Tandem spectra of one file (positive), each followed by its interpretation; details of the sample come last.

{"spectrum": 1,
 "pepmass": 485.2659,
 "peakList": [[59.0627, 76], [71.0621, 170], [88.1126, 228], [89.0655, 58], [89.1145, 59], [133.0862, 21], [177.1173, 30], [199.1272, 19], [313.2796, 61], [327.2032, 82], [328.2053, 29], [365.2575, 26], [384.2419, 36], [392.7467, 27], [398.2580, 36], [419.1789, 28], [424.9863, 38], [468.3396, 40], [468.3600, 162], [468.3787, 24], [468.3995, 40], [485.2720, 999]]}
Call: Fragments with one fitting formula: 133.0862 C6H13O3+, 88.1126 C5H14N+. RT = 1.2 min

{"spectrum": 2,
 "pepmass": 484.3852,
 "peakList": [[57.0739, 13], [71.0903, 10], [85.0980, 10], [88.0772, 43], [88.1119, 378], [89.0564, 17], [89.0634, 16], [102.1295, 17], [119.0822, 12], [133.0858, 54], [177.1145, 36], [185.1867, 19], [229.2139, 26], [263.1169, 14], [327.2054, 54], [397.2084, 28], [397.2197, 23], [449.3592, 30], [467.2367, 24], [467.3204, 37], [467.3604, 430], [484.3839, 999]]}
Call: Ion formula probably C24H54NO8+. This scan alone may not settle the call. RT = 1.2 min

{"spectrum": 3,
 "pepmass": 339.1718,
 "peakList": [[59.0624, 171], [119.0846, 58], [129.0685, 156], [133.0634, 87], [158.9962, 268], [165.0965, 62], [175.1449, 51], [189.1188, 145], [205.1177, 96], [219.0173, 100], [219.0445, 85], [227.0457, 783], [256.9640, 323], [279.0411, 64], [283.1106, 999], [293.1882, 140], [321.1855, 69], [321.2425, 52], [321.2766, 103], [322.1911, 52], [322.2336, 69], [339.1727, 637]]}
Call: Neutral losses: C4H8 to 283.1106. Fragments with one fitting formula: 119.0846 C9H11+. RT = 1.2 min

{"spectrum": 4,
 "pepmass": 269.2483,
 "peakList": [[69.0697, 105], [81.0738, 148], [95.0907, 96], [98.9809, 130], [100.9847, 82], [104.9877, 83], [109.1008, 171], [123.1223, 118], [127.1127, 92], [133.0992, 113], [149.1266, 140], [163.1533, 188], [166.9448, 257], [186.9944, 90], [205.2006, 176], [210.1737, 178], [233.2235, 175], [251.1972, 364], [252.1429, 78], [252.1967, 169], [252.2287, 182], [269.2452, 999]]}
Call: Ion formula probably C17H33O2+. This scan alone may not settle the call. RT = 1.1 min

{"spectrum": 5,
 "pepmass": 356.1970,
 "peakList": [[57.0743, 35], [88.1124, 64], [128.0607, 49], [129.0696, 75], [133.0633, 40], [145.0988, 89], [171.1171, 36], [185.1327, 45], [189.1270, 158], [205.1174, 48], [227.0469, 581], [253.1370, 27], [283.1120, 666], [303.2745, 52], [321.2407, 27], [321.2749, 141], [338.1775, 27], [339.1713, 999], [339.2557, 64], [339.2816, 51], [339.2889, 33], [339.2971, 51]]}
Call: Neutral losses: NH3 to 339.1713. Fragments with one fitting formula: 129.0696 C10H9+, 88.1124 C5H14N+. RT = 1.2 min

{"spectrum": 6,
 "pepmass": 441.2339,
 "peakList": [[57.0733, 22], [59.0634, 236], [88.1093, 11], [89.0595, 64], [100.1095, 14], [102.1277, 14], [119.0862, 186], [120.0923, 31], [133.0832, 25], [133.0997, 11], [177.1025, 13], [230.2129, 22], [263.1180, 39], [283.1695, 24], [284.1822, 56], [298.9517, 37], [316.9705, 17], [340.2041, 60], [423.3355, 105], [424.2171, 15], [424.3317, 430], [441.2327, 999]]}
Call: Fragments with one fitting formula: 119.0862 C9H11+, 89.0595 C4H9O2+. RT = 1.2 min

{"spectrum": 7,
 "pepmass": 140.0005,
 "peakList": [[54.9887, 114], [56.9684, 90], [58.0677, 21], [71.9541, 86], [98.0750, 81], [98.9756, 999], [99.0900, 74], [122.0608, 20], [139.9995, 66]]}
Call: Likely inorganic or metal-containing ion. Confidence 0.80. RT = 1.2 min

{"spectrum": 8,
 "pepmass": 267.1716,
 "peakList": [[80.9718, 27], [81.0747, 23], [98.9843, 999, "H4O4P+"], [133.0608, 22], [137.1305, 20], [149.0216, 21], [155.0442, 260], [164.9530, 158], [166.0933, 22], [193.1148, 36], [211.1083, 305, "C8H20O4P+ (C4H8 lost)"], [237.1493, 53], [249.1723, 27], [267.1729, 761, "precursor"]]}
Call: [M+H]+ of C12H27O4P, probably Tributyl phosphate, CCCCOP(=O)(OCCCC)OCCCC. Class: Organic phosphoric acids and derivatives. This scan alone may not settle the call. Confidence 0.71. RT = 1.2 min.
Structure candidates for C12H27O4P [M+H]+, most likely first: Tributyl phosphate, CCCCOP(=O)(OCCCC)OCCCC, p=0.71 | Triisobutyl phosphate, CC(C)COP(=O)(OCC(C)C)OCC(C)C, p=0.05 | something else, p=0.24

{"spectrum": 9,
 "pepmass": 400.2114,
 "peakList": [[85.0293, 31], [88.1132, 999], [119.0851, 152, "C9H11+"], [120.0899, 26], [133.0648, 740, "C9H9O+"], [144.0934, 29], [157.1011, 81, "C12H13+"], [159.1162, 263, "C12H15+"], [169.0998, 113], [187.1102, 604], [233.1167, 767, "C14H17O3+"], [249.1151, 51], [252.2651, 30], [264.2680, 68], [333.2432, 35], [337.1761, 178], [352.2742, 26], [365.3107, 28], [382.2977, 53], [383.1860, 338, "C23H27O5+ (NH3 lost)"], [383.2902, 26], [400.2144, 430, "precursor"]]}
Call: Ion formula probably C23H30NO5+. This scan alone may not settle the call. Confidence 0.71. RT = 1.1 min

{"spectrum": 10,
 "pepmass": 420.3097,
 "peakList": [[149.0235, 18], [325.0403, 49], [361.2351, 848, "C20H34NaO4+ (C3H9N lost)"], [367.3434, 24], [385.2714, 46], [385.3446, 55], [403.3111, 27], [403.3553, 26], [420.3069, 999, "precursor"]]}
Call: Ion C23H43NNaO4+, likely [M+Na]+ of C23H43NO4; structure open. Class: Fatty Acyls. Confidence 0.86. RT = 1.2 min

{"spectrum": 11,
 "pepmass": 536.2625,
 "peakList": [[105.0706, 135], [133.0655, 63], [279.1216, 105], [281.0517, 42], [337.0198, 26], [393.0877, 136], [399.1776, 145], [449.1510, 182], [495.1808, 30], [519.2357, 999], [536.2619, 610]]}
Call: Tentative formulas, best first: C31H38NO7+ (score 0.78, explains 63%); C29H39NNaO7+ (score 0.09, explains 66%). Assuming C31H38NO7+: peaks explained: 519.2357 C31H35O7+, 399.1776 C23H27O6+, 279.1216 C15H19O5+, 133.0655 C9H9O+, 105.0706 C8H9+. Neutral losses: NH3 to 519.2357. RT = 1.2 min

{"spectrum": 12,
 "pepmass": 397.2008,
 "peakList": [[91.0540, 15, "C7H7+"], [95.0486, 22, "C6H7O+"], [101.0229, 44, "C4H5O3+"], [105.0696, 16, "C8H9+"], [107.0859, 106, "C8H11+"], [111.0435, 22, "C6H7O2+"], [119.0849, 235, "C9H11+"], [129.0544, 38, "C6H9O3+"], [133.0645, 153, "C9H9O+"], [133.1003, 26, "C10H13+"], [135.0798, 322, "C9H11O+"], [145.1000, 38, "C11H13+"], [149.0952, 49, "C10H13O+"], [157.1006, 36, "C12H13+"], [161.0951, 30, "C11H13O+"], [171.1161, 45, "C13H15+"], [173.0952, 20, "C12H13O+"], [199.1105, 63, "C14H15O+"], [207.1012, 303, "C12H15O3+"], [217.1210, 29, "C14H17O2+"], [263.1271, 321, "C15H19O4+"], [397.2015, 999, "precursor"]]}
Call: Ion formula probably C24H29O5+. Confidence 0.58. RT = 1.2 min.
Structure candidates for C24H30O6 [M+H-H2O]+, most likely first: Dimethyldibenzylidene sorbitol, Cc1ccc(C2OC3COC(c4ccc(C)c(C)c4)OC3C(C(O)CO)O2)cc1C, p=0.10 | Cc1cc(C)cc(C2OC3COC(c4cc(C)cc(C)c4)OC3C(C(O)CO)O2)c1, p=0.03 | something else, p=0.87

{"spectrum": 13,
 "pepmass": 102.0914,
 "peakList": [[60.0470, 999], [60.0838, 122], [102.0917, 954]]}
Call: Ion formula probably C5H12NO+. RT = 1.2 min

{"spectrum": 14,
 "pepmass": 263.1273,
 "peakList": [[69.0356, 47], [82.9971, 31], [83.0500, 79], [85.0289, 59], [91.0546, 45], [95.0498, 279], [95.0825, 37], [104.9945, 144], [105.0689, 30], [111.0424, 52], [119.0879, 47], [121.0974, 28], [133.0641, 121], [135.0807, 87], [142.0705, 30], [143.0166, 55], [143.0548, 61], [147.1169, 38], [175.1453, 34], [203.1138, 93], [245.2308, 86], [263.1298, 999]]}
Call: Fragments with one fitting formula: 147.1169 C11H15+, 135.0807 C9H11O+, 105.0689 C8H9+, 95.0498 C6H7O+, 91.0546 C7H7+, 85.0289 C4H5O2+. Often a marker: 91.0546 (benzyl or tropylium); isomers are possible. RT = 1.1 min

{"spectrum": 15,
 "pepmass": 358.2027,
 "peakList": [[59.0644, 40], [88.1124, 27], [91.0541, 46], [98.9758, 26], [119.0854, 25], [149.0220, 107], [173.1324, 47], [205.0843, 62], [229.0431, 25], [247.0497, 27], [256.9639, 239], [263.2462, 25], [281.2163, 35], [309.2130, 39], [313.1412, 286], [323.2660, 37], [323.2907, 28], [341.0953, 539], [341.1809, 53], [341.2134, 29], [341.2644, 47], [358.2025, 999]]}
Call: Fragments with one fitting formula: 173.1324 C13H17+, 91.0541 C7H7+, 88.1124 C5H14N+. RT = 1.1 min

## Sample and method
Organism: Mus musculus
Strain: C57BL/6
Time: 24 weeks of age
Treatment: high-fat diet, diet reversed to control
Material: sciatic nerve
Project: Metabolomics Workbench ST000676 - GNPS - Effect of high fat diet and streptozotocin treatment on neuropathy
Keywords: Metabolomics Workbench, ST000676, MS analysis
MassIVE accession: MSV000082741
